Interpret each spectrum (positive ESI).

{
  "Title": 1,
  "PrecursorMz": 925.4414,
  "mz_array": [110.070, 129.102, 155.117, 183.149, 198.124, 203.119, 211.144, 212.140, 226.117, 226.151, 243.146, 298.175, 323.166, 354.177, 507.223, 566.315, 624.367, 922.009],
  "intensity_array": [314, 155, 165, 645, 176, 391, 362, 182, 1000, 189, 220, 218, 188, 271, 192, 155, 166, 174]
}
Formula: undetermined. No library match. Elutes at 308 s.

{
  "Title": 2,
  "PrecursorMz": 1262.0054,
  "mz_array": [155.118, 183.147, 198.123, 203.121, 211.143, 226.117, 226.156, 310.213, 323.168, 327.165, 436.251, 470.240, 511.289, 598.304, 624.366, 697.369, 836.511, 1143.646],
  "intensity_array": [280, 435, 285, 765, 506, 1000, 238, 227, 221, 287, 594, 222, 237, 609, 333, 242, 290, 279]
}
Fragments with one fitting formula: 155.118 C8H15N2O+. Formula: undetermined. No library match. Elutes at 310 s.

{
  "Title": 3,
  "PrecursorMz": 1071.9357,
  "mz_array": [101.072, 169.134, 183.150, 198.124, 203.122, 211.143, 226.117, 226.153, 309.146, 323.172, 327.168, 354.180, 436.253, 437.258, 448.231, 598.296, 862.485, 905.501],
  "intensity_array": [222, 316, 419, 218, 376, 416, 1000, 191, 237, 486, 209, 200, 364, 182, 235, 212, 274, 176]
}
Fragments with one fitting formula: 169.134 C9H17N2O+. Formula: undetermined. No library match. Elutes at 312 s.

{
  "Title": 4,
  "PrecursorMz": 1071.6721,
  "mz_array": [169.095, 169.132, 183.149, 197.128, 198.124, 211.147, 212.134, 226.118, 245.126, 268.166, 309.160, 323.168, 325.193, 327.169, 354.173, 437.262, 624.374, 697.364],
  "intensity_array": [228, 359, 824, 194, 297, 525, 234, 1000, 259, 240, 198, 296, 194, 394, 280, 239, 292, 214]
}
Formula: undetermined. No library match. Elutes at 313 s.

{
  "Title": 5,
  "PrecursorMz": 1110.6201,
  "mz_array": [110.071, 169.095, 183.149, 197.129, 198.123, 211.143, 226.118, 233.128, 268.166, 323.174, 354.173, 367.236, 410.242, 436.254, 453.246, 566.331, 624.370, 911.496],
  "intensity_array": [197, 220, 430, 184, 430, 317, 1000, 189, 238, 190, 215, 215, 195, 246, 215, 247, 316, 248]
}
Fragments with one fitting formula: 110.071 C5H8N3+. Formula: undetermined. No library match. Elutes at 316 s.

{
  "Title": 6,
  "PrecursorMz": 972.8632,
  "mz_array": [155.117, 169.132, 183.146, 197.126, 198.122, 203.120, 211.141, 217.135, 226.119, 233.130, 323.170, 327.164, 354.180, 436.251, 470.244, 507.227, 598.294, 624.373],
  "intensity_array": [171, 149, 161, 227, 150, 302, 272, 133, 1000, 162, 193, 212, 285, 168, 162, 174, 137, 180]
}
Formula: undetermined. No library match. Elutes at 318 s.

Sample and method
Organism or sample type: Homo sapiens
Acquired on: maXis
Study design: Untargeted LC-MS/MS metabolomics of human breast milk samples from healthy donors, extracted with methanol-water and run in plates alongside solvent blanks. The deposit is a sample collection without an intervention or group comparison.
Sample metadata: material: breast milk; method: positive ESI, C18 RP-UPLC, maXis Impact, 10 uL injection; extract: methanol-water (4:1); clinical group: healthy
